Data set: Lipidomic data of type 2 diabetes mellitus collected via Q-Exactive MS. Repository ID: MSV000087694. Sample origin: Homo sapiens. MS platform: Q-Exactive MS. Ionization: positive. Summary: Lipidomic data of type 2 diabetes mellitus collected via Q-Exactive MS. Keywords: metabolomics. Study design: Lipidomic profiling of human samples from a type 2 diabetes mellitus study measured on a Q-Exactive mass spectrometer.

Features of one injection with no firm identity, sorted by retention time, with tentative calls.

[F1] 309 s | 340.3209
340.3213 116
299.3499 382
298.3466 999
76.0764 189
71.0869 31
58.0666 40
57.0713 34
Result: Ion formula probably C21H42NO2+. Much of the strong signal is not assigned to this ion.

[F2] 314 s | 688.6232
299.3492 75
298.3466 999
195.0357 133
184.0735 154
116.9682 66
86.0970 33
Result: Ion formula probably C44H82NO4+.

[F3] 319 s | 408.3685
392.3452 109
391.3414 895
250.1774 109
195.1228 271 C8H19O5+
133.0859 311
89.0602 999
85.1017 224 C6H13+
81.0191 140 CH5O4+
71.0862 314 C5H11+
57.0707 205 C4H9+
Result: [M+NH4]+ of C22H46O5; a weak lead is 2-[2-[2-(2-tetradecoxyethoxy)ethoxy]ethoxy]ethanol, CCCCCCCCCCCCCCOCCOCCOCCOCCO or something close to it. Class: Organooxygen compounds.
Ranked candidates for C22H46O5 [M+NH4]+: 2-[2-[2-(2-tetradecoxyethoxy)ethoxy]ethoxy]ethanol, CCCCCCCCCCCCCCOCCOCCOCCOCCO 0.39 | other 0.61

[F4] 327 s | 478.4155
478.4148 999 C32H52N3+ precursor
461.3903 64 C32H49N2+ (NH3 lost)
195.0359 185
122.0716 71 C6H8N3+
116.9682 120
112.0872 91 C5H10N3+
95.0859 64 C7H11+
95.0608 98 C5H7N2+
81.0705 86 C6H9+
69.0707 111 C5H9+
Result: Ion formula probably C32H52N3+.

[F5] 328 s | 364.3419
348.3180 81
347.3153 647
323.2666 106
151.0964 658 C6H15O4+
133.0858 254
89.0602 999
85.1018 218 C6H13+
83.0221 91
71.0862 276 C5H11+
57.0707 269 C4H9+
Result: [M+NH4]+ of C20H42O4; a weak lead is 2-[2-(2-tetradecoxyethoxy)ethoxy]ethanol, CCCCCCCCCCCCCCOCCOCCOCCO or something close to it. Class: Organooxygen compounds.
Ranked candidates for C20H42O4 [M+NH4]+: 2-[2-(2-tetradecoxyethoxy)ethoxy]ethanol, CCCCCCCCCCCCCCOCCOCCOCCO 0.35 | other 0.65

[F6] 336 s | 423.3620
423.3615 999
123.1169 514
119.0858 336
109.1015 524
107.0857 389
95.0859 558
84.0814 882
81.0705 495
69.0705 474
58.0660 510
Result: By mass alone: 123.1169 C9H15+, 119.0858 C9H11+, 109.1015 C8H13+, 107.0857 C8H11+, 95.0859 C7H11+, 84.0814 C5H10N+, 81.0705 C6H9+, 69.0705 C5H9+.

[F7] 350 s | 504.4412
195.0360 185
181.0856 999 C10H13O3+
166.0622 374 C9H10O3+•
135.1169 74 C10H15+
109.1015 166 C8H13+
107.0857 86 C8H11+
95.0860 199 C7H11+
81.0706 159 C6H9+
67.0550 129 C5H7+
59.0612 80
Result: Ion formula probably C32H58NO3+.

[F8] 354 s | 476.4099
459.2803 475
195.0356 555
133.0860 559
109.1014 383 C8H13+
107.0856 427 C8H11+
95.0860 411 C7H11+
93.0703 252 C7H9+
89.0601 999
81.0705 551 C6H9+
69.0704 271 C5H9+
Result: Likely formula C30H50O3 ([M+NH4]+, ion C30H54NO3+).

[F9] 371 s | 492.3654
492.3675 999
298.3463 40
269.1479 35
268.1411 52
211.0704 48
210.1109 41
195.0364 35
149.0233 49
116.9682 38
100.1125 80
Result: By mass alone: 149.0233 C8H5O3+, 100.1125 C6H14N+.

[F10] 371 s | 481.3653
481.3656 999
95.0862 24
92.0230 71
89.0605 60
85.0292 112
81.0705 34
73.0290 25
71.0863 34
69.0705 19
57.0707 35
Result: By mass alone: 95.0862 C7H11+, 85.0292 C4H5O2+, 81.0705 C6H9+, 73.0290 C3H5O2+, 69.0705 C5H9+.

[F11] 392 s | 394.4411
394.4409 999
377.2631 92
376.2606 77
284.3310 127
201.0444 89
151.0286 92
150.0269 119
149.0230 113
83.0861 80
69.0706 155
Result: By mass alone: 83.0861 C6H11+.

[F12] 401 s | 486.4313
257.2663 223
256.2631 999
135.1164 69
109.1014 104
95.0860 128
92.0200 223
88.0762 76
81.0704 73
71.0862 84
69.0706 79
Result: By mass alone: 109.1014 C8H13+, 95.0860 C7H11+, 88.0762 C4H10NO+, 81.0704 C6H9+, 71.0862 C5H11+.

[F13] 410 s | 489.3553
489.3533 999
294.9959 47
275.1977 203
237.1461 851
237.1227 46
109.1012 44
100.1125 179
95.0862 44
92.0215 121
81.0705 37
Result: By mass alone: 109.1012 C8H13+, 100.1125 C6H14N+, 95.0862 C7H11+.

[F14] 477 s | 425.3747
425.3749 443 C25H49N2O3+ precursor
393.3468 120
128.0707 999 C6H10NO2+
119.0856 102 C9H11+
109.1017 216 C8H13+
95.0859 109 C7H11+
92.0215 113
81.0704 153 C6H9+
70.0658 342 C4H8N+
69.0706 101 C5H9+
Result: Likely formula C25H48N2O3 ([M+H]+, ion C25H49N2O3+). This scan alone may not settle the call.
Ranked candidates for C25H48N2O3 [M+H]+: CCCCCCCCCCCCCCCCCCNC(=O)C1CCCN1C(=O)OC (in silico) 0.11 | other 0.89

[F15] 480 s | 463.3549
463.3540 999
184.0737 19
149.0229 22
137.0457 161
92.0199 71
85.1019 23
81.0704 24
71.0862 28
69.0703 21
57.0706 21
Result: Composition C30H48NaO2+; not identified further. Another ion of the same compound would help confirm this.
